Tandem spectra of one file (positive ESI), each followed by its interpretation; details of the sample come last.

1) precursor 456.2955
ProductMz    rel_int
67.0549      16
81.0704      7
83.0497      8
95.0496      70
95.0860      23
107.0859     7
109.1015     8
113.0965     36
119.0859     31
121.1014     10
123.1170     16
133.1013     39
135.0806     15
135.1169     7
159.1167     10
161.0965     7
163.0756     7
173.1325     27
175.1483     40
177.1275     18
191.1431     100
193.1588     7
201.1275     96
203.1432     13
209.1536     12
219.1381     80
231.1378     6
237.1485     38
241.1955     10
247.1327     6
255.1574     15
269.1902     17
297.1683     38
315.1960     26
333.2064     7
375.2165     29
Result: [M+NH4]+ of C24H38O7; a weak lead is C=CC1(C)CC(=O)C2(O)C(C)(O1)C(OC(=O)CCC)C(O)C1C(C)(C)CCC(O)C12C or something close to it. Class: Prenol lipids. It comes off at 9.2 min.
Assigned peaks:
67.0549 C5H7+
81.0704 C6H9+
83.0497 C5H7O+
95.0496 C6H7O+
95.0860 C7H11+
107.0859 C8H11+
109.1015 C8H13+
113.0965 C7H13O+
119.0859 C9H11+
121.1014 C9H13+
123.1170 C9H15+
133.1013 C10H13+
135.0806 C9H11O+
135.1169 C10H15+
159.1167 C12H15+
161.0965 C11H13O+
163.0756 C10H11O2+
173.1325 C13H17+
175.1483 C13H19+
177.1275 C12H17O+
191.1431 C13H19O+
193.1588 C13H21O+
201.1275 C14H17O+
203.1432 C14H19O+
209.1536 C13H21O2+
219.1381 C14H19O2+
231.1378 C15H19O2+
237.1485 C14H21O3+
241.1955 C18H25+
247.1327 C15H19O3+
375.2165 C22H31O5+ (C2H11NO2 lost)

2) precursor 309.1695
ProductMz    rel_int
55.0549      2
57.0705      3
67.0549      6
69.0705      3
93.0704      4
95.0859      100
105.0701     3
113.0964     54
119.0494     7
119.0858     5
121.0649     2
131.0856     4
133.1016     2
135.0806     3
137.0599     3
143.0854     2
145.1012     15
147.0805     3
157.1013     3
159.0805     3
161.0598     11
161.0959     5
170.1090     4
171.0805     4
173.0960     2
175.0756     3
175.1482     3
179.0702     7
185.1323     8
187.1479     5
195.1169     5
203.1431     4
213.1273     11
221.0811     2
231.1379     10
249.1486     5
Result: Ion C17H25O5+, likely [M+H]+ of C17H24O5; structure open. It comes off at 9.2 min.
Assigned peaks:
67.0549 C5H7+
95.0859 C7H11+
113.0964 C7H13O+ (C10H12O4 lost)
119.0494 C8H7O+ (C9H18O4 lost)
119.0858 C9H11+ (C8H14O5 lost)
145.1012 C11H13+ (C6H12O5 lost)
161.0598 C10H9O2+ (C7H16O3 lost)
161.0959 C11H13O+ (C6H12O4 lost)
179.0702 C10H11O3+ (C7H14O2 lost)
185.1323 C14H17+ (C3H8O5 lost)
187.1479 C14H19+ (C3H6O5 lost)
195.1169 C15H15+ (C2H10O5 lost)
203.1431 C14H19O+ (C3H6O4 lost)
213.1273 C15H17O+ (C2H8O4 lost)
231.1379 C15H19O2+ (C2H6O3 lost)
249.1486 C15H21O3+ (C2H4O2 lost)

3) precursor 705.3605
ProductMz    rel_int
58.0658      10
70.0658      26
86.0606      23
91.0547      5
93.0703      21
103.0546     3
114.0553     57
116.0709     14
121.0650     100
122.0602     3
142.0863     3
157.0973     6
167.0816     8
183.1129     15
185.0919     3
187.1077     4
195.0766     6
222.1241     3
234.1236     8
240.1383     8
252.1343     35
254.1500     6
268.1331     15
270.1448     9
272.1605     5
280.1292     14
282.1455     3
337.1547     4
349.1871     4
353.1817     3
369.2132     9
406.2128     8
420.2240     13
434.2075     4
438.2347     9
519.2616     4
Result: [M+H]+ of C37H48N6O8; a weak lead is Antibiotic A-54556B, CC=CC=CC=CC(=O)NC(Cc1ccccc1)C(=O)NC1COC(=O)C2CCCN2C(=O)C(C)NC(=O)C(C)N(C)C(=O)C2CCCN2C1=O or something close to it. Class: Peptidomimetics. It comes off at 9.3 min.
Ranked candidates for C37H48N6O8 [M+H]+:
Antibiotic A-54556B, CC=CC=CC=CC(=O)NC(Cc1ccccc1)C(=O)NC1COC(=O)C2CCCN2C(=O)C(C)NC(=O)C(C)N(C)C(=O)C2CCCN2C1=O (0.70)
none of these (0.30)
Assigned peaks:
58.0658 C3H8N+
70.0658 C4H8N+
86.0606 C4H8NO+
91.0547 C7H7+
93.0703 C7H9+
114.0553 C5H8NO2+
116.0709 C5H10NO2+
121.0650 C8H9O+
157.0973 C7H13N2O2+
167.0816 C8H11N2O2+
183.1129 C9H15N2O2+
195.0766 C9H11N2O3+
234.1236 C12H16N3O2+
240.1383 C16H18NO+
252.1343 C12H18N3O3+
254.1500 C12H20N3O3+
268.1331 C17H18NO2+
270.1448 C12H20N3O4+
272.1605 C12H22N3O4+
280.1292 C13H18N3O4+
369.2132 C17H29N4O5+
406.2128 C24H28N3O3+
420.2240 C20H30N5O5+
434.2075 C25H28N3O4+
438.2347 C20H32N5O6+

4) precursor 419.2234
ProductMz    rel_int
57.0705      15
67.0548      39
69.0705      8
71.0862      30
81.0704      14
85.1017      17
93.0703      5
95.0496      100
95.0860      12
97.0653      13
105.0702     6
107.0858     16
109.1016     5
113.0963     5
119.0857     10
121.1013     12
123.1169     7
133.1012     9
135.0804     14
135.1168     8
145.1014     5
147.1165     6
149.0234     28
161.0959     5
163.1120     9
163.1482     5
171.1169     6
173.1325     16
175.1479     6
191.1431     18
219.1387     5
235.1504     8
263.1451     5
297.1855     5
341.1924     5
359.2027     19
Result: Precursor loses C2H4O2 to 359.2027. Fragments with one fitting formula: 173.1325 C13H17+, 171.1169 C13H15+, 163.1120 C11H15O+, 135.1168 C10H15+, 135.0804 C9H11O+, 133.1012 C10H13+, 123.1169 C9H15+, 121.1013 C9H13+, 119.0857 C9H11+, 113.0963 C7H13O+, 109.1016 C8H13+, 107.0858 C8H11+, 105.0702 C8H9+, 97.0653 C6H9O+, 95.0860 C7H11+, 95.0496 C6H7O+, 85.1017 C6H13+, 81.0704 C6H9+. It comes off at 9.3 min.

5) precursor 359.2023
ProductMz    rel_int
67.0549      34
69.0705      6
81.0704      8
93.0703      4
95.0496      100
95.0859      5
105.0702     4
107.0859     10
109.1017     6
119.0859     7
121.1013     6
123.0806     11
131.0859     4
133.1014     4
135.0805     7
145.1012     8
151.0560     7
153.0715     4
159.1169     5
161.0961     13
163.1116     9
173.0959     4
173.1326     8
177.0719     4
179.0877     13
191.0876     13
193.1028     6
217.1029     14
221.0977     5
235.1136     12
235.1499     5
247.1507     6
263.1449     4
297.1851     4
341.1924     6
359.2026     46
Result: Fragments with one fitting formula: 173.1326 C13H17+, 163.1116 C11H15O+, 145.1012 C11H13+, 135.0805 C9H11O+, 123.0806 C8H11O+, 121.1013 C9H13+, 119.0859 C9H11+, 109.1017 C8H13+, 107.0859 C8H11+, 95.0496 C6H7O+, 81.0704 C6H9+. It comes off at 9.3 min.

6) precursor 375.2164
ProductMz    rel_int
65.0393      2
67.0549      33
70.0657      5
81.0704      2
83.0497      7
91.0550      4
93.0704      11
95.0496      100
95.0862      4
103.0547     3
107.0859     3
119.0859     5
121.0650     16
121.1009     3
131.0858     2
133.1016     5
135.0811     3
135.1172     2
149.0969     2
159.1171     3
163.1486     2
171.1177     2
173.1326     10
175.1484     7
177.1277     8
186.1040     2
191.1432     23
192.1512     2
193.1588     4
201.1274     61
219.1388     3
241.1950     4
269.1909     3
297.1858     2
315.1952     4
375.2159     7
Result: [M+H-2H2O]+ of C22H34O7; probably Forskolin, C=CC1(C)CC(=O)C2(O)C(C)(O1)C(OC(C)=O)C(O)C1C(C)(C)CCC(O)C12C or a near isomer. Class: Prenol lipids. It comes off at 9.3 min.
Ranked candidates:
Forskolin, C=CC1(C)CC(=O)C2(O)C(C)(O1)C(OC(C)=O)C(O)C1C(C)(C)CCC(O)C12C as [M+H-2H2O]+ (0.37)
C=CC1(C)CC(=O)C2(O)C(C)(O1)C(OC(C)=O)C=C1C(C)(C)CCC(O)C12C as [M+H-H2O]+ (0.14)
Isoforskolin, C=CC1(C)CC(=O)C2(O)C(C)(O1)C(O)C(OC(C)=O)C1C(C)(C)CCC(O)C12C as [M+H-2H2O]+ (0.11)
none of these (0.38)
Assigned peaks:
67.0549 C5H7+
83.0497 C5H7O+
91.0550 C7H7+
93.0704 C7H9+
95.0496 C6H7O+
95.0862 C7H11+
119.0859 C9H11+
121.0650 C8H9O+
133.1016 C10H13+
173.1326 C13H17+
175.1484 C13H19+
177.1277 C12H17O+ (C10H14O4 lost)
191.1432 C13H19O+ (C9H12O4 lost)
193.1588 C13H21O+ (C9H10O4 lost)
201.1274 C14H17O+ (C8H14O4 lost)
241.1950 C18H25+ (C4H6O5 lost)
375.2159 C22H31O5+ precursor

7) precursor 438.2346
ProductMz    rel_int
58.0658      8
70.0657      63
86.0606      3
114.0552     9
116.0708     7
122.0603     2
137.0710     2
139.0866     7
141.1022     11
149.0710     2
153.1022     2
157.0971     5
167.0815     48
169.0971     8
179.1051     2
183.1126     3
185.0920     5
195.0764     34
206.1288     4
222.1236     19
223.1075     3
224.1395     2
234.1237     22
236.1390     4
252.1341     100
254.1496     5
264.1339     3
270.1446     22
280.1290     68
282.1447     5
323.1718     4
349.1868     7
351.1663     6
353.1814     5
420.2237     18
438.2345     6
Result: Ion C20H32N5O6+, likely [M+H]+ of C20H31N5O6; structure open. It comes off at 9.3 min.
Ranked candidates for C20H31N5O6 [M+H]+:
CC1NC(=O)C(C)N(C)C(=O)C2CCCN2C(=O)C(N)COC(=O)C2CCCN2C1=O (0.23)
none of these (0.77)
Assigned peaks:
58.0658 C3H8N+
70.0657 C4H8N+
114.0552 C5H8NO2+
116.0708 C5H10NO2+
139.0866 C7H11N2O+
141.1022 C7H13N2O+
157.0971 C7H13N2O2+
167.0815 C8H11N2O2+
169.0971 C8H13N2O2+
185.0920 C8H13N2O3+
195.0764 C9H11N2O3+
222.1236 C11H16N3O2+
234.1237 C12H16N3O2+
252.1341 C12H18N3O3+ (C8H14N2O3 lost)
254.1496 C12H20N3O3+ (C8H12N2O3 lost)
270.1446 C12H20N3O4+ (C8H12N2O2 lost)
280.1290 C13H18N3O4+ (C7H14N2O2 lost)
282.1447 C13H20N3O4+ (C7H12N2O2 lost)
349.1868 C17H25N4O4+ (C3H7NO2 lost)
351.1663 C16H23N4O5+ (C4H9NO lost)
420.2237 C20H30N5O5+ (H2O lost)
438.2345 C20H32N5O6+ precursor

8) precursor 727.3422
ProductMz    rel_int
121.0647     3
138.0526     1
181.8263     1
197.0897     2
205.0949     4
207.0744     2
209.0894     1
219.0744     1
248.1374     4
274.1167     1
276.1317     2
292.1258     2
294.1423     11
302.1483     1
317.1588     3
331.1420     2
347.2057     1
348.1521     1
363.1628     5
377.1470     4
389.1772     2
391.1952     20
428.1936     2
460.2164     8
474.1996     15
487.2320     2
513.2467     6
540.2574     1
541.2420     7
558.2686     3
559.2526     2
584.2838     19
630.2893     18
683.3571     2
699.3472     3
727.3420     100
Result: [M+Na]+ of C37H48N6O8; a weak lead is Antibiotic A-54556B, CC=CC=CC=CC(=O)NC(Cc1ccccc1)C(=O)NC1COC(=O)C2CCCN2C(=O)C(C)NC(=O)C(C)N(C)C(=O)C2CCCN2C1=O or something close to it. It comes off at 9.3 min.
Ranked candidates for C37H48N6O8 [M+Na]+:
Antibiotic A-54556B, CC=CC=CC=CC(=O)NC(Cc1ccccc1)C(=O)NC1COC(=O)C2CCCN2C(=O)C(C)NC(=O)C(C)N(C)C(=O)C2CCCN2C1=O (0.62)
none of these (0.38)
Assigned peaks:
121.0647 C8H9O+
138.0526 C5H9NNaO2+
197.0897 C7H14N2NaO3+
205.0949 C9H14N2NaO2+
207.0744 C8H12N2NaO3+
209.0894 C8H14N2NaO3+
219.0744 C9H12N2NaO3+
248.1374 C11H19N3NaO2+
274.1167 C12H17N3NaO3+
276.1317 C12H19N3NaO3+
292.1258 C9H18N5O6+
294.1423 C12H21N3NaO4+
302.1483 C14H21N3NaO3+
317.1588 C14H22N4NaO3+
331.1420 C19H20N2NaO2+
347.2057 C16H28N4NaO3+
348.1521 C12H22N5O7+
363.1628 C12H23N6O7+
428.1936 C21H26N5O5+
460.2164 C20H31N5NaO6+
558.2686 C29H37N5NaO5+ (C8H11NO3 lost)
584.2838 C31H39N5NaO5+ (C6H9NO3 lost)
630.2893 C32H41N5NaO7+ (C5H7NO lost)
699.3472 C36H48N6NaO7+ (CO lost)
727.3420 C37H48N6NaO8+ precursor

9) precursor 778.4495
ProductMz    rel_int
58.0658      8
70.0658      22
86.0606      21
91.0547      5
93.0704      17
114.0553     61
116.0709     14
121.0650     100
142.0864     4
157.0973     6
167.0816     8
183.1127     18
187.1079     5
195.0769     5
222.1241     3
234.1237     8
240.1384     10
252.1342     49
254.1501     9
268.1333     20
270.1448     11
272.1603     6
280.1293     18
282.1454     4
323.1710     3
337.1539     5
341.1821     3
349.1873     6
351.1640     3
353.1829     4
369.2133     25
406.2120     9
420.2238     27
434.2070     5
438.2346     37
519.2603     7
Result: Fragments with one fitting formula: 167.0816 C8H11N2O2+, 157.0973 C7H13N2O2+, 121.0650 C8H9O+, 116.0709 C5H10NO2+, 114.0553 C5H8NO2+, 93.0704 C7H9+, 86.0606 C4H8NO+. It comes off at 9.3 min.

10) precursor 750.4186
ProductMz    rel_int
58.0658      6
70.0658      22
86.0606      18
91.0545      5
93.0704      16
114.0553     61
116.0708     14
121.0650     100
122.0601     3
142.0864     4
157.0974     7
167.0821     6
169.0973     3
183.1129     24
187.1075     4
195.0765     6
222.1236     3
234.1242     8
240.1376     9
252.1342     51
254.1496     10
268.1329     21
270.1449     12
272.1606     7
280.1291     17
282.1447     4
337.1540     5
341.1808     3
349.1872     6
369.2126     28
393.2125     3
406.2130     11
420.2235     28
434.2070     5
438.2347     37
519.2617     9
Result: Tentative composition C39H56N7O8+. It comes off at 9.3 min.
Assigned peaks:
58.0658 C3H8N+
70.0658 C4H8N+
86.0606 C4H8NO+
91.0545 C7H7+
93.0704 C7H9+
114.0553 C5H8NO2+
116.0708 C5H10NO2+
121.0650 C8H9O+
157.0974 C7H13N2O2+
167.0821 C8H11N2O2+
183.1129 C9H15N2O2+
195.0765 C9H11N2O3+
234.1242 C12H16N3O2+
252.1342 C12H18N3O3+
254.1496 C12H20N3O3+
268.1329 C17H18NO2+
270.1449 C12H20N3O4+
272.1606 C12H22N3O4+
280.1291 C13H18N3O4+
369.2126 C15H27N7O4+•
406.2130 C24H28N3O3+
420.2235 C20H30N5O5+
438.2347 C20H32N5O6+
519.2617 C29H35N4O5+

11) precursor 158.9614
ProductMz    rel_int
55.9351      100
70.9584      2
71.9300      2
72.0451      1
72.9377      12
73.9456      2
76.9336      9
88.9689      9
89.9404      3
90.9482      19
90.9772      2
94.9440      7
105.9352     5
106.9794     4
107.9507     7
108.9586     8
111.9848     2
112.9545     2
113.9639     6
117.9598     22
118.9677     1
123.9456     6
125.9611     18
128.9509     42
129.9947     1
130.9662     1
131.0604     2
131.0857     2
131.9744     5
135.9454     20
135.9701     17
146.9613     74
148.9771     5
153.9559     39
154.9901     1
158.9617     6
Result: Reads as inorganic or metal-containing ion. It comes off at 9.4 min.

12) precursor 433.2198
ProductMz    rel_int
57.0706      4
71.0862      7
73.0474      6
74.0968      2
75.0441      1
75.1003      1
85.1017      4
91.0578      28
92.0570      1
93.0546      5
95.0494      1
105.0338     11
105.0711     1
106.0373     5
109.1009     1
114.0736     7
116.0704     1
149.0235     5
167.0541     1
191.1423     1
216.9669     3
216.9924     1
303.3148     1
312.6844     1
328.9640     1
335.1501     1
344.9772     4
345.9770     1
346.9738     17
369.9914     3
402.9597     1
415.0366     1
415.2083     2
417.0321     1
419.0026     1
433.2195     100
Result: Ion formula C22H34NaO7+; adduct and structure open. This scan alone may not settle the call. It comes off at 9.4 min.

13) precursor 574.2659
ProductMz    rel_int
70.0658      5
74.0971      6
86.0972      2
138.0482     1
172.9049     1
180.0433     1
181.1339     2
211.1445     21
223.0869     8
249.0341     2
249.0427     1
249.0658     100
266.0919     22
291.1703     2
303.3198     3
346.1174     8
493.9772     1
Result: Tentative composition C31H36N5O6+. It comes off at 9.4 min.
Assigned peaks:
70.0658 C4H8N+
74.0971 C4H12N+
211.1445 C11H19N2O2+
223.0869 C14H11N2O+
249.0658 C15H9N2O2+
266.0919 C15H12N3O2+

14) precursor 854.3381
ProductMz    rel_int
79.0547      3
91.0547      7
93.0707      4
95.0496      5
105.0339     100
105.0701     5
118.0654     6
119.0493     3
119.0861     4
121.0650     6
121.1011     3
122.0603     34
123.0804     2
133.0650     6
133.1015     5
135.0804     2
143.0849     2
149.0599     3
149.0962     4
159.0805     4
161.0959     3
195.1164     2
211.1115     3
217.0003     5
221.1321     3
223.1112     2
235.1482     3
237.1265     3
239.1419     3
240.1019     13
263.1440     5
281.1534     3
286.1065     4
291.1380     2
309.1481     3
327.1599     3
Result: [M+H]+ of C47H51NO14; best candidate, uncertain: Paclitaxel, CC(=O)OC1C(=O)C2(C)C(O)CC3OCC3(OC(C)=O)C2C(OC(=O)c2ccccc2)C2(O)CC(OC(=O)C(O)C(NC(=O)c3ccccc3)c3ccccc3)C(C)=C1C2(C)C. Class: Prenol lipids. It comes off at 9.4 min.
Ranked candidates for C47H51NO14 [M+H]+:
Paclitaxel, CC(=O)OC1C(=O)C2(C)C(O)CC3OCC3(OC(C)=O)C2C(OC(=O)c2ccccc2)C2(O)CC(OC(=O)C(O)C(NC(=O)c3ccccc3)c3ccccc3)C(C)=C1C2(C)C (0.53)
CC(=O)OC1C(=O)C2(C)C(O)CC3OCC3(OC(=O)c3ccccc3)C2C(OC(C)=O)C2(O)CC(OC(=O)C(O)C(NC(=O)c3ccccc3)c3ccccc3)C(C)=C1C2(C)C (0.05)
none of these (0.42)
Assigned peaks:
91.0547 C7H7+
95.0496 C6H7O+
105.0339 C7H5O+
105.0701 C8H9+
118.0654 C8H8N+
119.0861 C9H11+
121.0650 C8H9O+
122.0603 C7H8NO+
133.0650 C9H9O+
133.1015 C10H13+
240.1019 C15H14NO2+
263.1440 C19H19O+

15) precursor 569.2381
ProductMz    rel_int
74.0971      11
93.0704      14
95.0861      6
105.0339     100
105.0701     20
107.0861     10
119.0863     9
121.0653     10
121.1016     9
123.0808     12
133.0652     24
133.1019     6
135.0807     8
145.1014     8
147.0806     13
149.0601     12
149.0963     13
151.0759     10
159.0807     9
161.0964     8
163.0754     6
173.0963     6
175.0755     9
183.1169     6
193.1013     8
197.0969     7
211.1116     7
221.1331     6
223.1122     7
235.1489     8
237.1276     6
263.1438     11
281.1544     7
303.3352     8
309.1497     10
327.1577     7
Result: Ion formula C31H37O10+; adduct and structure open. Class: Prenol lipids. It comes off at 9.4 min.
Ranked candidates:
Baccatin III, CC(=O)OC1C(=O)C2(C)C(O)CC3OCC3(OC(C)=O)C2C(OC(=O)c2ccccc2)C2(O)CC(O)C(C)=C1C2(C)C as [M+H-H2O]+ (0.30)
CC(=O)OC1C(=O)C2(C)C=CC3OCC3(OC(C)=O)C2C(OC(=O)c2ccccc2)C2(O)CC(O)C(C)=C1C2(C)C as [M+H]+ (0.16)
none of these (0.54)
Assigned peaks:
93.0704 C7H9+
95.0861 C7H11+
105.0339 C7H5O+
105.0701 C8H9+
107.0861 C8H11+
119.0863 C9H11+
121.0653 C8H9O+
121.1016 C9H13+
123.0808 C8H11O+
133.0652 C9H9O+
133.1019 C10H13+
135.0807 C9H11O+
145.1014 C11H13+
147.0806 C10H11O+
149.0601 C9H9O2+
149.0963 C10H13O+
151.0759 C9H11O2+
159.0807 C11H11O+
161.0964 C11H13O+
163.0754 C10H11O2+
173.0963 C12H13O+
175.0755 C11H11O2+
183.1169 C14H15+
193.1013 C15H13+
197.0969 C14H13O+
211.1116 C15H15O+
221.1331 C17H17+
223.1122 C16H15O+
235.1489 C18H19+
237.1276 C17H17O+
263.1438 C19H19O+
281.1544 C19H21O2+
309.1497 C20H21O3+

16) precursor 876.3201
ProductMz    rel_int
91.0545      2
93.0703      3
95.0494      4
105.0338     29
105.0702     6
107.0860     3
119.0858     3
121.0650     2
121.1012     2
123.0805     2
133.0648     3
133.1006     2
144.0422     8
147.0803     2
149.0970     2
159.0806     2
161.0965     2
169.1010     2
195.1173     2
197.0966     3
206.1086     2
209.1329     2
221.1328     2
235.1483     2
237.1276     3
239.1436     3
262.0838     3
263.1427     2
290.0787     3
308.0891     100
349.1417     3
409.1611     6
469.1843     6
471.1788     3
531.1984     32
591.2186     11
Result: [M+Na]+ of C47H51NO14; best candidate, uncertain: Paclitaxel, CC(=O)OC1C(=O)C2(C)C(O)CC3OCC3(OC(C)=O)C2C(OC(=O)c2ccccc2)C2(O)CC(OC(=O)C(O)C(NC(=O)c3ccccc3)c3ccccc3)C(C)=C1C2(C)C. Class: Prenol lipids. It comes off at 9.4 min.
Ranked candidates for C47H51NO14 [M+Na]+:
Paclitaxel, CC(=O)OC1C(=O)C2(C)C(O)CC3OCC3(OC(C)=O)C2C(OC(=O)c2ccccc2)C2(O)CC(OC(=O)C(O)C(NC(=O)c3ccccc3)c3ccccc3)C(C)=C1C2(C)C (0.56)
CC(=O)OC1C(=O)C2(C)C(O)CC3OCC3(OC(=O)c3ccccc3)C2C(OC(C)=O)C2(O)CC(OC(=O)C(O)C(NC(=O)c3ccccc3)c3ccccc3)C(C)=C1C2(C)C (0.05)
CC(=O)OC1C(=O)C2(C)C(O)CC(OC(C)=O)C3(CO3)C2C(OC(=O)c2ccccc2)C2(O)CC(OC(=O)C(O)C(NC(=O)c3ccccc3)c3ccccc3)C(C)=C1C2(C)C (0.04)
none of these (0.35)
Assigned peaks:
95.0494 C6H7O+
105.0338 C7H5O+
105.0702 C8H9+
144.0422 C7H7NNaO+
308.0891 C16H15NNaO4+
469.1843 C24H30NaO8+
531.1984 C29H32NaO8+

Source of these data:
Acquired on: Q Exactive HF
Study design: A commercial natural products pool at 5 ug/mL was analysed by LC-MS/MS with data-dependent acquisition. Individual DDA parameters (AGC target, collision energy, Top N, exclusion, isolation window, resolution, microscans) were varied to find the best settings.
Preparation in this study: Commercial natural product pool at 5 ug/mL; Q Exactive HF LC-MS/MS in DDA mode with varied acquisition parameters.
Dose: 5 ug/mL
Method: DDA, AGC target 5E5
Material: commercial natural products pool
Dataset: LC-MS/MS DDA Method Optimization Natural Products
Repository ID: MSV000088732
